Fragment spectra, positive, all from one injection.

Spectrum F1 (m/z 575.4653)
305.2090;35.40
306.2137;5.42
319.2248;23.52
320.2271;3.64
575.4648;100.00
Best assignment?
Ion C34H64NaO5+, likely [M+Na]+ of C34H64O5; structure open. Retention time: 1354 s.

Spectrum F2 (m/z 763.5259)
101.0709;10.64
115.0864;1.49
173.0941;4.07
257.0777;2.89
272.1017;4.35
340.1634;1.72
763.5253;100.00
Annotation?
By mass alone: 115.0864 C5H11N2O+, 101.0709 C4H9N2O+. No confident formula. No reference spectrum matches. Retention time: 1414 s.

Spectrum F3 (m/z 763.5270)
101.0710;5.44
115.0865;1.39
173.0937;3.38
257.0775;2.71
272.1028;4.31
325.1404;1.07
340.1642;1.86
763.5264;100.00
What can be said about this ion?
By mass alone: 115.0865 C5H11N2O+, 101.0710 C4H9N2O+. No confident formula. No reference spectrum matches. Retention time: 1415 s.

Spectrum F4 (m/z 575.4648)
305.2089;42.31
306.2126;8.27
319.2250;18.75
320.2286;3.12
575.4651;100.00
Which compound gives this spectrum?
Ion C34H64NaO5+, likely [M+Na]+ of C34H64O5; structure open. Retention time: 1355 s.

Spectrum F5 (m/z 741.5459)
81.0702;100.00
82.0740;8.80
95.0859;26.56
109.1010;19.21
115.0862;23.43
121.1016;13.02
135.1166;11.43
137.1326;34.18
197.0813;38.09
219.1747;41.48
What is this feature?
By mass alone: 137.1326 C10H17+, 109.1010 C8H13+, 95.0859 C7H11+, 81.0702 C6H9+. Ranked ion formulas (unconfirmed): C49H73O5+ 0.51. The first would be C49H72O5 as [M+H]+. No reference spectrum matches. Retention time: 1423 s.

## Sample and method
Organism or sample type: Pseudoalteromonas
Instrument: impact II
Extract: fresh (wet) material
Material: bacterial culture from coral isolate
Repository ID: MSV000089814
